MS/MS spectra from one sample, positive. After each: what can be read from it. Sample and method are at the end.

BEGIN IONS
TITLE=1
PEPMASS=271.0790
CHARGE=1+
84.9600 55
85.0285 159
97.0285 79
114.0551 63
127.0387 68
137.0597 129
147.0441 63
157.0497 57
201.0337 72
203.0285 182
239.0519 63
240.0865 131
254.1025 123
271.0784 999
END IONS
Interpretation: Mass differences fit CH4O to 239.0519. Small ions: 114.0551 C5H8NO2+, 85.0285 C4H5O2+. Eluted at 26 s.

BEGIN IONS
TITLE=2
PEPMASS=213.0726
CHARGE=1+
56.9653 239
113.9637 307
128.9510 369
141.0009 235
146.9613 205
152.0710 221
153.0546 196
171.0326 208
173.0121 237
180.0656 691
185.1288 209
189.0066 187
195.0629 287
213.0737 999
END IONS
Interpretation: Mass differences fit H2O to 195.0629. Eluted at 26 s.

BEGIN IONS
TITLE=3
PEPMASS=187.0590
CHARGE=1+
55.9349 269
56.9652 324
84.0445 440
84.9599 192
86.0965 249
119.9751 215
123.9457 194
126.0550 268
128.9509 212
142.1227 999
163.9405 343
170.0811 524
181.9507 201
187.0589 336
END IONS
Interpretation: Small ions: 84.0445 C4H6NO+. Commonly read as 84.0445 (glutamate or glutamine fragment), though other structures fit. Eluted at 27 s.

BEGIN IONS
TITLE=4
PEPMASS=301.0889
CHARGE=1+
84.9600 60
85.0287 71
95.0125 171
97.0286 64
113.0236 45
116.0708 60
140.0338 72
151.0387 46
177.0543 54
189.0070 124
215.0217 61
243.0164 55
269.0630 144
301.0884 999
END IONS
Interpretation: Mass differences fit CH4O to 269.0630. Small ions: 140.0338 C6H6NO3+, 116.0708 C5H10NO2+, 113.0236 C5H5O3+, 95.0125 C5H3O2+, 85.0287 C4H5O2+. Eluted at 27 s.

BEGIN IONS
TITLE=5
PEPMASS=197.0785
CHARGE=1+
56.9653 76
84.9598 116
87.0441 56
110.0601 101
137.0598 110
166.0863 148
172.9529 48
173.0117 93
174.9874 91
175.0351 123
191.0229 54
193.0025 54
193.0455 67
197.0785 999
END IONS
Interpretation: Composition C8H14NaO4+; not identified further. Another ion of the same compound would help confirm this. Eluted at 27 s.

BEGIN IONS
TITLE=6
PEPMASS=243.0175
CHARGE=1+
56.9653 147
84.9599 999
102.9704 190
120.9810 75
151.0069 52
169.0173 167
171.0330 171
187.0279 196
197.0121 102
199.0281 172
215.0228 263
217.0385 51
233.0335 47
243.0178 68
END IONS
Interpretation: Probably not a sample metabolite as such: calcium adduct ion, CaC8H11O6+. Estimated probability 0.90. Eluted at 28 s.

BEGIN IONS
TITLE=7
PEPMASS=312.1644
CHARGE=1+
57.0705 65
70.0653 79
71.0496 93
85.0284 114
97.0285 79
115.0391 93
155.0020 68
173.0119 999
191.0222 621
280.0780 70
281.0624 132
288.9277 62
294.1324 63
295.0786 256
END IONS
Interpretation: Small ions: 115.0391 C5H7O3+, 85.0284 C4H5O2+, 70.0653 C4H8N+, 57.0705 C4H9+. Eluted at 28 s.

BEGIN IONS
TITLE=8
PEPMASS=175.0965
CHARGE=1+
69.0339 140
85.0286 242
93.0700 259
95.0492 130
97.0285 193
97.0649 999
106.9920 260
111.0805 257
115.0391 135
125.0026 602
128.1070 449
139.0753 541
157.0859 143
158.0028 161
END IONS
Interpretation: C8H15O4+; most likely C8H14O4 as [M+H]+. No structure assigned. Estimated probability 0.79. Eluted at 28 s.
Peak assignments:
  69.0339 = C4H5O+
  85.0286 = C4H5O2+ (loss of C4H10O2)
  93.0700 = C7H9+ (loss of CH6O4)
  95.0492 = C6H7O+ (loss of C2H8O3)
  97.0285 = C5H5O2+ (loss of C3H10O2)
  97.0649 = C6H9O+ (loss of C2H6O3)
  111.0805 = C7H11O+ (loss of CH2O2 + H2O)
  115.0391 = C5H7O3+ (loss of C3H8O)
  139.0753 = C8H11O2+ (loss of 2 H2O)
  157.0859 = C8H13O3+ (loss of H2O)

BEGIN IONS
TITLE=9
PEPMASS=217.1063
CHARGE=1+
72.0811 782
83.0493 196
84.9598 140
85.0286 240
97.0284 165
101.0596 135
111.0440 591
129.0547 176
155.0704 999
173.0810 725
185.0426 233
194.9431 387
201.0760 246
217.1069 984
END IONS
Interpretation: Tentative composition C9H14N4NaO+. Eluted at 29 s.

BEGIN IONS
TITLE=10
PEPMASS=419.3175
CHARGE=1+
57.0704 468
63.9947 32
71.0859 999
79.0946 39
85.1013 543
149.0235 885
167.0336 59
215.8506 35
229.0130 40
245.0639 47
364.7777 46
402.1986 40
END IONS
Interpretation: C26H43O4+; most likely C26H42O4 as [M+H]+. No structure assigned. Likely class: Benzene and substituted derivatives. Estimated probability 0.97. Eluted at 29 s.
Peak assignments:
  57.0704 = C4H9+
  71.0859 = C5H11+
  85.1013 = C6H13+
  149.0235 = C8H5O3+
  167.0336 = C8H7O4+
Candidates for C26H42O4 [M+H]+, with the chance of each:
  Diisononyl phthalate, CC(C)CCCCCCOC(=O)c1ccccc1C(=O)OCCCCCCC(C)C 30%
  Bis(3,5,5-trimethylhexyl) phthalate, CC(CCOC(=O)c1ccccc1C(=O)OCCC(C)CC(C)(C)C)CC(C)(C)C 5%
  bis(2,4-dimethylheptyl) benzene-1,2-dicarboxylate, CCCC(C)CC(C)COC(=O)c1ccccc1C(=O)OCC(C)CC(C)CCC 3%
  something else 62%

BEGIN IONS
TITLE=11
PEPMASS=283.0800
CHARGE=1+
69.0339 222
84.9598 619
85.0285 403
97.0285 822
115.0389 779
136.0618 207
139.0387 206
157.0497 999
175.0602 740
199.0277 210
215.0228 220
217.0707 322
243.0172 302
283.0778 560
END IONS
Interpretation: Tentative formulas, best first: C13H15O7+ 0.69. The first would be C13H14O7 as [M+H]+. Under C13H15O7+: fragment formulas: 217.0707 C9H13O6+, 175.0602 C7H11O5+, 157.0497 C7H9O4+, 139.0387 C7H7O3+, 115.0389 C5H7O3+, 97.0285 C5H5O2+, 85.0285 C4H5O2+, 69.0339 C4H5O+. Eluted at 29 s.

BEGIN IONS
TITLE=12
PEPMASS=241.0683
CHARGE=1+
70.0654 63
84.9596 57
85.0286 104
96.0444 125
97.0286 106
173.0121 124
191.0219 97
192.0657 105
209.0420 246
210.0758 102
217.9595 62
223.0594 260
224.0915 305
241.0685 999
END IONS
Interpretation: Mass differences fit CH4O to 209.0420. Small ions: 85.0286 C4H5O2+, 70.0654 C4H8N+. Commonly read as 70.0654 (proline immonium), though other structures fit. Eluted at 30 s.

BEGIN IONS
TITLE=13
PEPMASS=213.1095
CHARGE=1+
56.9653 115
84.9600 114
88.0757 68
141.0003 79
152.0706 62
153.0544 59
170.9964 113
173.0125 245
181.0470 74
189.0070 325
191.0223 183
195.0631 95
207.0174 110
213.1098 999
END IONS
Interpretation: Small ions: 88.0757 C4H10NO+. Eluted at 30 s.

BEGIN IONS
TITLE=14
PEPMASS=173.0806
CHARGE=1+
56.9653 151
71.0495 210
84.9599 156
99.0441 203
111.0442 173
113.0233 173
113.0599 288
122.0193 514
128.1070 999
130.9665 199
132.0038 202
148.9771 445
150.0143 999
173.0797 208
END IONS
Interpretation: Tentative composition C8H13O4+. Possibly formed in the source. Much of the strong signal is not assigned to this ion. Eluted at 31 s.

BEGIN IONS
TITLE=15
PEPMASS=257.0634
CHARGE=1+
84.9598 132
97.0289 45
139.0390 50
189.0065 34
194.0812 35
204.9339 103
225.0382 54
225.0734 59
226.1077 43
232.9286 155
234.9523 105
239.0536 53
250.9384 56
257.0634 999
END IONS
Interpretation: Mass differences fit H2O to 239.0536, CH4O to 225.0382. Small ions: 97.0289 C5H5O2+. Eluted at 31 s.

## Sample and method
Mass spectrometer: Q Exactive
Study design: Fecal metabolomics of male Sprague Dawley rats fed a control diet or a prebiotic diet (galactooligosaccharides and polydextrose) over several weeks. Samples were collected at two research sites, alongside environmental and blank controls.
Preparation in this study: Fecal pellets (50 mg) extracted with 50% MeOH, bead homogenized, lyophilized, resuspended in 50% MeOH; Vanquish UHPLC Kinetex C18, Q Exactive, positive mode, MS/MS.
Run type: medium control
Material: bedding
Project: ONR RatStudy
